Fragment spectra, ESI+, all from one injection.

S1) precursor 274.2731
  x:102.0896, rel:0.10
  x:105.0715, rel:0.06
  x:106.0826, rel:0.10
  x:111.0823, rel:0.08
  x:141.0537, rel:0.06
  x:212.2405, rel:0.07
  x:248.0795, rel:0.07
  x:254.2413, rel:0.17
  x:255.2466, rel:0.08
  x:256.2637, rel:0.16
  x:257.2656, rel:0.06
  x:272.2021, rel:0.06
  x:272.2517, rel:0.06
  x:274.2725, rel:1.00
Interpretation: Ion formula probably C16H36NO2+. This scan alone may not settle the call. RT 124 s.

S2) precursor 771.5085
  x:94.0694, rel:0.17
  x:163.1442, rel:0.15
  x:195.0017, rel:1.00
  x:219.1105, rel:0.13, annotation:C8H21NaO3P+
  x:234.1239, rel:0.13
  x:239.2298, rel:0.21
  x:356.9515, rel:0.13
  x:364.9348, rel:0.13
  x:394.2065, rel:0.14
  x:577.5201, rel:0.23
  x:578.5170, rel:0.14
  x:580.5270, rel:0.14
  x:603.5289, rel:0.42
  x:771.5078, rel:0.23, annotation:precursor
Interpretation: Likely formula C40H77O10P ([M+Na]+, ion C40H77NaO10P+). This scan alone may not settle the call. Estimated probability 0.75. RT 126 s.

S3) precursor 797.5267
  x:152.0589, rel:0.10
  x:195.0021, rel:1.00, annotation:C3H9NaO6P+
  x:224.9572, rel:0.10
  x:242.1201, rel:0.10
  x:349.0046, rel:0.12
  x:376.0568, rel:0.10
  x:433.1944, rel:0.10
  x:504.6601, rel:0.10
  x:519.9294, rel:0.11
  x:603.5272, rel:0.14
  x:604.5066, rel:0.19
  x:625.4968, rel:0.15
  x:731.9350, rel:0.10
  x:797.5207, rel:0.31
Interpretation: Ion formula probably C42H79NaO10P+. RT 126 s.

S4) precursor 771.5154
  x:132.0956, rel:0.08
  x:149.1294, rel:0.09
  x:151.1485, rel:0.10, annotation:C11H19+
  x:174.1839, rel:0.08
  x:176.9880, rel:0.10
  x:195.0021, rel:1.00, annotation:C3H9NaO6P+
  x:217.0851, rel:0.08
  x:233.1214, rel:0.11
  x:265.2540, rel:0.09, annotation:C18H33O+
  x:314.1698, rel:0.08
  x:559.7241, rel:0.09
  x:577.5278, rel:0.26
  x:582.9901, rel:0.08
  x:603.5360, rel:0.26
Interpretation: Ion formula probably C40H77NaO10P+. RT 127 s.

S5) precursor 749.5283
  x:109.1009, rel:0.12, annotation:C8H13+
  x:135.1181, rel:0.08, annotation:C10H15+
  x:151.1499, rel:0.10, annotation:C11H19+
  x:239.2309, rel:0.13
  x:265.2532, rel:0.12, annotation:C18H33O+
  x:313.2709, rel:0.27, annotation:C19H37O3+
  x:339.2962, rel:0.08
  x:367.2093, rel:0.08
  x:406.2234, rel:0.09
  x:437.1996, rel:0.16
  x:438.1902, rel:0.09
  x:577.5145, rel:1.00
  x:578.5174, rel:0.59
  x:579.5215, rel:0.11
Interpretation: Ion formula probably C40H78O10P+. RT 133 s.

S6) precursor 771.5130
  x:95.0820, rel:0.09
  x:109.1005, rel:0.05
  x:159.1124, rel:0.04
  x:163.1418, rel:0.05
  x:195.0022, rel:1.00, annotation:C3H9NaO6P+
  x:196.0010, rel:0.04
  x:265.2467, rel:0.13
  x:339.2909, rel:0.08
  x:577.5211, rel:0.14
  x:578.5313, rel:0.06
  x:600.5069, rel:0.05
  x:603.5282, rel:0.31
  x:771.5063, rel:0.18, annotation:precursor
Interpretation: Likely formula C40H77O10P ([M+Na]+, ion C40H77NaO10P+). Likely class: Glycerophospholipids. Estimated probability 0.88. RT 137 s.

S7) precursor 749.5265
  x:109.1007, rel:0.10, annotation:C8H13+
  x:123.1139, rel:0.06
  x:137.1270, rel:0.09
  x:195.1781, rel:0.06
  x:239.2370, rel:0.07, annotation:C16H31O+
  x:240.2451, rel:0.09
  x:265.2511, rel:0.23, annotation:C18H33O+
  x:266.2505, rel:0.08
  x:313.2752, rel:0.10, annotation:C19H37O3+
  x:339.2915, rel:0.13, annotation:C21H39O3+
  x:339.3188, rel:0.08
  x:577.5169, rel:1.00
  x:578.5176, rel:0.29
  x:579.5192, rel:0.15
Interpretation: Ion formula probably C40H78O10P+. RT 138 s.

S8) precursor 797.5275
  x:95.0852, rel:0.05, annotation:C7H11+
  x:195.0034, rel:1.00
  x:196.0055, rel:0.06
  x:198.9703, rel:0.05
  x:230.1537, rel:0.04
  x:515.2687, rel:0.06, annotation:C24H45NaO8P+
  x:603.5405, rel:0.10, annotation:C39H71O4+
  x:604.5291, rel:0.08
  x:605.5427, rel:0.07
  x:625.5103, rel:0.05
  x:793.5123, rel:0.05
  x:794.5082, rel:0.04
  x:797.5341, rel:0.14, annotation:precursor
Interpretation: Ion formula probably C42H79NaO10P+. RT 140 s.

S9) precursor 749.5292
  x:109.1001, rel:0.08, annotation:C8H13+
  x:121.1012, rel:0.07, annotation:C9H13+
  x:123.1164, rel:0.07, annotation:C9H15+
  x:135.1194, rel:0.06
  x:239.2354, rel:0.08, annotation:C16H31O+
  x:247.2400, rel:0.10, annotation:C18H31+
  x:265.2475, rel:0.17
  x:313.2723, rel:0.15, annotation:C19H37O3+
  x:339.2879, rel:0.07, annotation:C21H39O3+
  x:340.2906, rel:0.07
  x:401.0442, rel:0.08
  x:577.5175, rel:1.00
  x:578.5238, rel:0.57
  x:579.5311, rel:0.20
Interpretation: Ion formula probably C40H78O10P+. RT 140 s.

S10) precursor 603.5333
  x:121.1007, rel:0.23, annotation:C9H13+
  x:135.1152, rel:0.22, annotation:C10H15+
  x:149.1332, rel:0.38, annotation:C11H17+
  x:153.1263, rel:0.27, annotation:C10H17O+
  x:185.1507, rel:0.20
  x:247.2407, rel:0.53, annotation:C18H31+
  x:265.2527, rel:0.56, annotation:C18H33O+
  x:266.2561, rel:0.23
  x:283.2615, rel:1.00, annotation:C18H35O2+
  x:284.2644, rel:0.26
  x:301.1400, rel:0.61
  x:325.2172, rel:0.22
  x:327.2245, rel:0.75
  x:603.5281, rel:0.41, annotation:precursor
Interpretation: Ion formula probably C39H71O4+. Estimated probability 0.64. RT 157 s.

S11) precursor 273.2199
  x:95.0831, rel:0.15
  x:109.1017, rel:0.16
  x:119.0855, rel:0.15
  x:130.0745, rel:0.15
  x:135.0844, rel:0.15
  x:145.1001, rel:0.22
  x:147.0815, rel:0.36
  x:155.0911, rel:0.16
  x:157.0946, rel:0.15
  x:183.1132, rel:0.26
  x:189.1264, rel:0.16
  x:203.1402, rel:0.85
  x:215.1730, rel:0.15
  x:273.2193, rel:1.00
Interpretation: Ion formula probably C19H29O+. Much of the strong signal is not assigned to this ion. RT 171 s.

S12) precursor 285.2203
  x:107.0832, rel:0.06
  x:157.1010, rel:0.05, annotation:C12H13+
  x:160.1223, rel:0.05
  x:161.0936, rel:0.06
  x:161.1284, rel:0.06
  x:169.0984, rel:0.05
  x:177.1261, rel:0.05, annotation:C12H17O+
  x:201.1270, rel:0.12, annotation:C14H17O+ (C6H12 lost)
  x:203.1426, rel:0.05, annotation:C14H19O+ (C6H10 lost)
  x:242.1639, rel:0.05
  x:243.1712, rel:0.06
  x:243.2113, rel:0.05, annotation:C18H27+ (C2H2O lost)
  x:283.2005, rel:0.10
  x:285.2204, rel:1.00, annotation:precursor
Interpretation: Ion formula probably C20H29O+. Estimated probability 0.66. RT 172 s.

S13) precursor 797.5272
  x:195.0020, rel:1.00, annotation:C3H9NaO6P+
  x:265.2542, rel:0.04, annotation:C18H33O+
  x:577.5160, rel:0.06
  x:603.5297, rel:0.13
  x:604.5319, rel:0.12
  x:605.5374, rel:0.05
  x:625.5139, rel:0.07
  x:797.5232, rel:0.15, annotation:precursor
Interpretation: Ion formula probably C42H79NaO10P+. RT 172 s.

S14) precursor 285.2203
  x:131.0833, rel:0.07
  x:133.1006, rel:0.06, annotation:C10H13+
  x:145.1002, rel:0.11, annotation:C11H13+
  x:157.0999, rel:0.09, annotation:C12H13+
  x:159.0808, rel:0.08, annotation:C11H11O+
  x:161.0968, rel:0.07, annotation:C11H13O+
  x:171.1160, rel:0.06, annotation:C13H15+
  x:173.1327, rel:0.06, annotation:C13H17+
  x:175.1407, rel:0.07
  x:177.1252, rel:0.09
  x:187.1487, rel:0.07, annotation:C14H19+ (C6H10O lost)
  x:201.1272, rel:0.12, annotation:C14H17O+ (C6H12 lost)
  x:283.2061, rel:0.06
  x:285.2195, rel:1.00, annotation:precursor
Interpretation: Likely formula C20H28O ([M+H]+, ion C20H29O+). Estimated probability 0.75. RT 173 s.
Possible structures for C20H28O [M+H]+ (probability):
9% 3,4-didehydro retinol, CC(C=CC1=C(C)C=CCC1(C)C)=CC=CC(C)=CCO
5% Dehydroabietal, CC(C)c1ccc2c(c1)CCC1C(C)(C=O)CCCC21C
86% other

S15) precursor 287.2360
  x:105.0697, rel:0.19, annotation:C8H9+
  x:121.1001, rel:0.15, annotation:C9H13+
  x:131.0846, rel:0.21, annotation:C10H11+
  x:133.1006, rel:0.32, annotation:C10H13+
  x:147.1157, rel:0.26, annotation:C11H15+
  x:157.0988, rel:0.31
  x:161.0937, rel:0.14
  x:171.1160, rel:0.17, annotation:C13H15+
  x:187.1443, rel:0.17
  x:213.1615, rel:0.15, annotation:C16H21+ (C4H10O lost)
  x:217.1580, rel:0.18, annotation:C15H21O+ (C5H10 lost)
  x:269.2255, rel:0.28, annotation:C20H29+ (H2O lost)
  x:285.2202, rel:0.50
  x:287.2358, rel:1.00, annotation:precursor
Interpretation: The ion is C20H31O+. Estimated probability 1.00. RT 177 s.

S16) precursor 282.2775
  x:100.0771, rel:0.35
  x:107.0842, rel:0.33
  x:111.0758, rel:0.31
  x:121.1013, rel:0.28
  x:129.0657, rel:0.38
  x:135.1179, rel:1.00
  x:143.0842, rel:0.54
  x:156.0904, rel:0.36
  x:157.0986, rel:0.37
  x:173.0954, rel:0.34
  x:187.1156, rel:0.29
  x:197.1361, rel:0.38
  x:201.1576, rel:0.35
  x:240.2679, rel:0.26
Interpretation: Ion formula probably C18H36NO+. This scan alone may not settle the call. Much of the strong signal is not assigned to this ion. RT 177 s.

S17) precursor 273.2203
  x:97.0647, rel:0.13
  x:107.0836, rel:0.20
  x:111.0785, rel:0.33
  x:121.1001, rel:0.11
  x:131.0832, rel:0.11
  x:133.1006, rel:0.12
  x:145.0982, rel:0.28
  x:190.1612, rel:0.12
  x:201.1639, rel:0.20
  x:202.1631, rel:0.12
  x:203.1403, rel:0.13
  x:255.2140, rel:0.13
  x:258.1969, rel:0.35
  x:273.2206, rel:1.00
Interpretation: Ion formula probably C19H29O+. RT 181 s.

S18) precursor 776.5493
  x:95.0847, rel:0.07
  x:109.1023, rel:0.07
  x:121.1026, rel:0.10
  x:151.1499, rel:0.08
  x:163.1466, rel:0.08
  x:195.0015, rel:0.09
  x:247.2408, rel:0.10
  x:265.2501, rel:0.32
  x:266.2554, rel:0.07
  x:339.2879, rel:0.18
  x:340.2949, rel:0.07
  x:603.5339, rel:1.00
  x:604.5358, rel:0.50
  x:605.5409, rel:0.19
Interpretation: Small ions: 151.1499 C11H19+, 121.1026 C9H13+, 109.1023 C8H13+. RT 199 s.

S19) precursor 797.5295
  x:176.9916, rel:0.06, annotation:C3H7NaO5P+
  x:195.0024, rel:1.00, annotation:C3H9NaO6P+
  x:265.2559, rel:0.05, annotation:C18H33O+
  x:266.2565, rel:0.04
  x:515.2791, rel:0.05
  x:533.2808, rel:0.06, annotation:C24H47NaO9P+
  x:603.5305, rel:0.14
  x:626.5108, rel:0.05
  x:797.5366, rel:0.13, annotation:precursor
Interpretation: Ion formula probably C42H79NaO10P+. RT 206 s.

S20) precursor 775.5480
  x:95.0843, rel:0.08, annotation:C7H11+
  x:109.1010, rel:0.10, annotation:C8H13+
  x:121.1069, rel:0.12
  x:135.1195, rel:0.17
  x:149.1292, rel:0.08
  x:195.0019, rel:0.36
  x:265.2528, rel:0.24, annotation:C18H33O+
  x:321.2744, rel:0.09
  x:339.2894, rel:0.27, annotation:C21H39O3+
  x:340.2988, rel:0.08
  x:603.5322, rel:1.00
  x:604.5383, rel:0.43
  x:605.5322, rel:0.10
  x:772.4961, rel:0.09
Interpretation: Ion formula probably C42H80O10P+. RT 209 s.

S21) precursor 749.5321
  x:95.0895, rel:0.09
  x:107.0883, rel:0.06
  x:109.1006, rel:0.15, annotation:C8H13+
  x:125.1308, rel:0.06, annotation:C9H17+
  x:151.1464, rel:0.06, annotation:C11H19+
  x:165.1617, rel:0.06
  x:239.2334, rel:0.15
  x:265.2548, rel:0.13, annotation:C18H33O+
  x:313.2680, rel:0.11
  x:315.8050, rel:0.06
  x:339.2831, rel:0.14
  x:577.5154, rel:1.00
  x:578.5187, rel:0.36
  x:579.5410, rel:0.14, annotation:C37H71O4+
Interpretation: Likely formula C40H77O10P ([M+H]+, ion C40H78O10P+). Likely class: Glycerophospholipids. Estimated probability 0.89. RT 209 s.

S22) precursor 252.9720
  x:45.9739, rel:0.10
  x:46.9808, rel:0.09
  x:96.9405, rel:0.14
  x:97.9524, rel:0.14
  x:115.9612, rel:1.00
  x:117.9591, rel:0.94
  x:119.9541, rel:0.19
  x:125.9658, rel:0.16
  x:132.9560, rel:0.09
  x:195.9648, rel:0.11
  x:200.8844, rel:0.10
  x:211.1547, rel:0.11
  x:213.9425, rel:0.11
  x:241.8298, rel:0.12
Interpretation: Likely inorganic or metal-containing ion. This scan alone may not settle the call. Estimated probability 0.73. RT 248 s.

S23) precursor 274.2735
  x:102.0891, rel:0.04
  x:103.0968, rel:0.02
  x:106.0866, rel:0.12, annotation:C4H12NO2+
  x:114.9834, rel:0.02
  x:130.0815, rel:0.02
  x:149.0858, rel:0.02
  x:152.0076, rel:0.02
  x:212.2398, rel:0.03, annotation:C14H30N+ (C2H6O2 lost)
  x:230.2459, rel:0.05, annotation:C14H32NO+ (C2H4O lost)
  x:231.2481, rel:0.03
  x:256.2628, rel:0.26, annotation:C16H34NO+ (H2O lost)
  x:256.3088, rel:0.02
  x:257.2640, rel:0.06
  x:274.2727, rel:1.00, annotation:precursor
Interpretation: Likely formula C16H35NO2 ([M+H]+, ion C16H36NO2+). Estimated probability 0.81. RT 361 s.
Possible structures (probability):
9% Palmitic acid, CCCCCCCCCCCCCCCC(=O)O as [M+NH4]+
6% Lauryldiethanolamine, CCCCCCCCCCCCN(CCO)CCO as [M+H]+
85% other

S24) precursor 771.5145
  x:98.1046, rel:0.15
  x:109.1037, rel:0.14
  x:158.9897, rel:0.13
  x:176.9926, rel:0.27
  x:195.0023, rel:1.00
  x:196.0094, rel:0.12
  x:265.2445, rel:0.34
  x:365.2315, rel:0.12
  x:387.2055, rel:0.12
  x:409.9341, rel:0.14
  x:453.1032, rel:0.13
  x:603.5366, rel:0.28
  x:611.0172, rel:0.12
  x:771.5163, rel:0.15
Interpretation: Ion formula probably C40H77NaO10P+. This scan alone may not settle the call. RT 368 s.

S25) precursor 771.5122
  x:109.1056, rel:0.06
  x:123.1173, rel:0.08, annotation:C9H15+
  x:176.9909, rel:0.06
  x:195.0020, rel:1.00, annotation:C3H9NaO6P+
  x:202.1316, rel:0.05
  x:204.0579, rel:0.05
  x:265.2583, rel:0.08
  x:266.2561, rel:0.05
  x:476.8471, rel:0.04
  x:490.2587, rel:0.11
  x:577.5190, rel:0.11
  x:578.5316, rel:0.10
  x:603.5278, rel:0.26
  x:771.5084, rel:0.21, annotation:precursor
Interpretation: Likely formula C40H77O10P ([M+Na]+, ion C40H77NaO10P+). Estimated probability 0.72. RT 377 s.

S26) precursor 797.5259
  x:176.9937, rel:0.12
  x:195.0027, rel:1.00, annotation:C3H9NaO6P+
  x:196.0060, rel:0.11
  x:244.0977, rel:0.05
  x:267.0966, rel:0.05
  x:302.1439, rel:0.05
  x:438.1862, rel:0.05
  x:465.1393, rel:0.06
  x:603.5318, rel:0.09
  x:604.5282, rel:0.09
  x:605.5467, rel:0.11
  x:625.4999, rel:0.18
  x:794.5024, rel:0.09
  x:797.5224, rel:0.17, annotation:precursor
Interpretation: Ion formula probably C42H79NaO10P+. RT 379 s.

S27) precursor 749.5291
  x:109.1015, rel:0.08, annotation:C8H13+
  x:129.0528, rel:0.10, annotation:C6H9O3+
  x:137.1327, rel:0.08, annotation:C10H17+
  x:239.2318, rel:0.21
  x:243.9735, rel:0.08
  x:265.2568, rel:0.10
  x:305.0428, rel:0.09
  x:314.2721, rel:0.14
  x:321.2964, rel:0.08
  x:403.1567, rel:0.08
  x:577.5154, rel:1.00
  x:578.5140, rel:0.40
  x:578.5852, rel:0.09
  x:579.5175, rel:0.14
Interpretation: Ion formula probably C40H78O10P+. RT 380 s.

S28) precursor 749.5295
  x:109.1024, rel:0.23, annotation:C8H13+
  x:123.1161, rel:0.12, annotation:C9H15+
  x:135.1187, rel:0.13, annotation:C10H15+
  x:177.1056, rel:0.11
  x:247.2410, rel:0.13, annotation:C18H31+
  x:265.2527, rel:0.35, annotation:C18H33O+
  x:313.2762, rel:0.20, annotation:C19H37O3+
  x:328.1270, rel:0.10
  x:339.2926, rel:0.16, annotation:C21H39O3+
  x:353.7110, rel:0.09
  x:521.3499, rel:0.09
  x:577.5187, rel:1.00, annotation:C37H69O4+
  x:578.5208, rel:0.55
  x:579.5150, rel:0.11, annotation:C33H72O5P+
Interpretation: Ion formula probably C40H78O10P+. RT 381 s.

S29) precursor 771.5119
  x:165.1653, rel:0.05, annotation:C12H21+
  x:176.9914, rel:0.06, annotation:C3H7NaO5P+
  x:195.0018, rel:1.00
  x:196.0065, rel:0.07
  x:265.2510, rel:0.10
  x:339.2887, rel:0.07
  x:489.2508, rel:0.05
  x:577.5166, rel:0.12
  x:578.5089, rel:0.09
  x:599.4995, rel:0.06
  x:600.5024, rel:0.06
  x:603.5355, rel:0.30
  x:755.2350, rel:0.05
  x:771.5106, rel:0.14, annotation:precursor
Interpretation: Likely formula C40H77O10P ([M+Na]+, ion C40H77NaO10P+). Estimated probability 0.91. RT 382 s.

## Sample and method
Acquired on: maXis
Study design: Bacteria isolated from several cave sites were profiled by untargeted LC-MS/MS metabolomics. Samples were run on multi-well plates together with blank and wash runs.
Run type: blank
Data set: Cave Bacteria Metabolic Profiling
Keywords: Cave Bacteria
Accession: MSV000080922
